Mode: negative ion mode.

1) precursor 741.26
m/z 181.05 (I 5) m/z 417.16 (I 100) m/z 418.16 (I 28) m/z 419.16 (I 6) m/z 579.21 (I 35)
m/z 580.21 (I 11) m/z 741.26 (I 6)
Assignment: [M-H]- of C34H46O18; a weak lead is Eleutheroside E, COc1cc(C2OCC3C(c4cc(OC)c(OC5OC(CO)C(O)C(O)C5O)c(OC)c4)OCC23)cc(OC)c1OC1OC(CO)C(O)C(O)C1O or something close to it. Estimated probability 0.54.
